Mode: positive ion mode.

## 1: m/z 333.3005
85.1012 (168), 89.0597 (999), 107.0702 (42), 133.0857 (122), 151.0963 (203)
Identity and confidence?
Tentatively 2-[2-(2-tridecoxyethoxy)ethoxy]ethanol, CCCCCCCCCCCCCOCCOCCOCCO or a related isomer (C19H40O4, [M+H]+). Class: Organooxygen compounds. (p = 0.62). It comes off at 419 s.
Peak assignments: 85.1012 = C6H13+; 107.0702 = C4H11O3+; 151.0963 = C6H15O4+
Candidates for C19H40O4 [M+H]+, with the chance of each: 2-[2-(2-tridecoxyethoxy)ethoxy]ethanol, CCCCCCCCCCCCCOCCOCCOCCO 0.62; 2-[2-[2-(11-methyldodecoxy)ethoxy]ethoxy]ethanol, CC(C)CCCCCCCCCCOCCOCCOCCO 0.04; not listed 0.34

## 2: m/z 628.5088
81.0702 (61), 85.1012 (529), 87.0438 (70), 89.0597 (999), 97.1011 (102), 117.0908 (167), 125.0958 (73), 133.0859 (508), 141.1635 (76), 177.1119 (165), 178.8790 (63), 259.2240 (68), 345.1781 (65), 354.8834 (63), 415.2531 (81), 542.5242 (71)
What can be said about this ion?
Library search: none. No formula scored well. By mass alone: 141.1635 C10H21+, 133.0859 C6H13O3+, 117.0908 C6H13O2+, 97.1011 C7H13+, 89.0597 C4H9O2+, 87.0438 C4H7O2+, 85.1012 C6H13+, 81.0702 C6H9+. Commonly read as 133.0859 (polyethylene glycol unit), 89.0597 (polyethylene glycol unit), though other structures fit. It comes off at 426 s.

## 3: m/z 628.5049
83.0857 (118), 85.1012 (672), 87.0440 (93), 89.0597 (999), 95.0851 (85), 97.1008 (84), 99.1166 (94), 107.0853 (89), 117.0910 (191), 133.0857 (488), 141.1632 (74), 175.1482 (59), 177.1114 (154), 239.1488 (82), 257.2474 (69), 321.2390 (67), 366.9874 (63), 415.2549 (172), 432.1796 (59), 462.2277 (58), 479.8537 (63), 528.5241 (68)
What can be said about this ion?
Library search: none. No formula scored well. By mass alone: 141.1632 C10H21+, 133.0857 C6H13O3+, 117.0910 C6H13O2+, 107.0853 C8H11+, 99.1166 C7H15+, 97.1008 C7H13+, 95.0851 C7H11+, 89.0597 C4H9O2+, 87.0440 C4H7O2+, 85.1012 C6H13+, 83.0857 C6H11+. Commonly read as 133.0857 (polyethylene glycol unit), 89.0597 (polyethylene glycol unit), though other structures fit. It comes off at 427 s.

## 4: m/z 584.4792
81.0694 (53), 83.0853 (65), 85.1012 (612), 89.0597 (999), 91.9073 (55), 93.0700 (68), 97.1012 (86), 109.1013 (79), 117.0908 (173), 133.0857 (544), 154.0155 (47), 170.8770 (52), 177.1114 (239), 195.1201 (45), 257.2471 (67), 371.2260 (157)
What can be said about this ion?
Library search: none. No formula scored well. By mass alone: 133.0857 C6H13O3+, 117.0908 C6H13O2+, 109.1013 C8H13+, 97.1012 C7H13+, 93.0700 C7H9+, 89.0597 C4H9O2+, 85.1012 C6H13+, 83.0853 C6H11+, 81.0694 C6H9+. Commonly read as 133.0857 (polyethylene glycol unit), 89.0597 (polyethylene glycol unit), though other structures fit. It comes off at 428 s.

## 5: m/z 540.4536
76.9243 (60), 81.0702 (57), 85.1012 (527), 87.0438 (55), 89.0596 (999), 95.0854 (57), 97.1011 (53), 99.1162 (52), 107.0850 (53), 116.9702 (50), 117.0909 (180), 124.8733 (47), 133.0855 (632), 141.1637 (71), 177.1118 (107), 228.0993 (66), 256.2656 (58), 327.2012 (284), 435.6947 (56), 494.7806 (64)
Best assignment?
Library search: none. No formula scored well. By mass alone: 141.1637 C10H21+, 117.0909 C6H13O2+, 107.0850 C8H11+, 99.1162 C7H15+, 97.1011 C7H13+, 95.0854 C7H11+, 89.0596 C4H9O2+, 87.0438 C4H7O2+, 85.1012 C6H13+, 81.0702 C6H9+. Commonly read as 89.0596 (polyethylene glycol unit), though other structures fit. It comes off at 430 s.

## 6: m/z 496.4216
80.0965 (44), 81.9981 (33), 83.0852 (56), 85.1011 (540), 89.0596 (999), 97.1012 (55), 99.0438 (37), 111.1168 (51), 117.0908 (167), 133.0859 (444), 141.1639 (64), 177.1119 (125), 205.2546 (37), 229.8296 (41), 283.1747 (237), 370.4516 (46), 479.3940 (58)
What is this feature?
C26H58NO7+; most likely C26H54O7 as [M+NH4]+. No structure assigned. A better scan would help confirm this. (p = 0.84). It comes off at 431 s.
Peak assignments: 83.0852 = C6H11+; 85.1011 = C6H13+; 97.1012 = C7H13+; 111.1168 = C8H15+; 117.0908 = C6H13O2+; 141.1639 = C10H21+; 283.1747 = C12H27O7+; 479.3940 = C26H55O7+
Candidates for C26H54O7 [M+NH4]+, with the chance of each: 3,6,9,12,15,18-Hexaoxadotriacontan-1-ol, CCCCCCCCCCCCCCOCCOCCOCCOCCOCCOCCO 0.28; CCCCCCCCCCCCC(C)OCCOCCOCCOCCOCCOCCO (in silico) 0.05; not listed 0.67

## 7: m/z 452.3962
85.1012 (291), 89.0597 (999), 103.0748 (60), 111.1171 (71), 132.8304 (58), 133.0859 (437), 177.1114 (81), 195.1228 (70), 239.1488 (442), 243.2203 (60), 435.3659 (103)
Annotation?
Likely CCCCCCCCCCCCCCOCCOCCOCCOCCOCCO or a close isomer (C24H50O6, [M+NH4]+). (p = 0.73). It comes off at 433 s.
Peak assignments: 85.1012 = C6H13+; 103.0748 = C5H11O2+; 111.1171 = C8H15+; 195.1228 = C8H19O5+; 239.1488 = C10H23O6+; 435.3659 = C24H51O6+
Candidates for C24H50O6 [M+NH4]+, with the chance of each: CCCCCCCCCCCCCCOCCOCCOCCOCCOCCO 0.73; not listed 0.27

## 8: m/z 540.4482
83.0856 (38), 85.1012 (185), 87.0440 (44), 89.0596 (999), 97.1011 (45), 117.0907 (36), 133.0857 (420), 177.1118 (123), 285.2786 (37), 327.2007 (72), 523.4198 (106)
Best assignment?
Tentatively CCCCCCCCCCCCCCOCCOCCOCCOCCOCCOCCOCCO or a related isomer (C28H58O8, [M+NH4]+). (p = 0.53). It comes off at 433 s.
Peak assignments: 85.1012 = C6H13+; 87.0440 = C4H7O2+; 97.1011 = C7H13+; 327.2007 = C14H31O8+; 523.4198 = C28H59O8+
Candidates for C28H58O8 [M+NH4]+, with the chance of each: CCCCCCCCCCCCCCOCCOCCOCCOCCOCCOCCOCCO 0.53; not listed 0.47

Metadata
Study organism: Homo sapiens
Acquired on: Q Exactive
Preparation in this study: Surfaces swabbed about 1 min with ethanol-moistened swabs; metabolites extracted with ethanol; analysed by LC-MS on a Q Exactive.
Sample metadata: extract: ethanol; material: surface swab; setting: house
Study: Homechem LCMS data
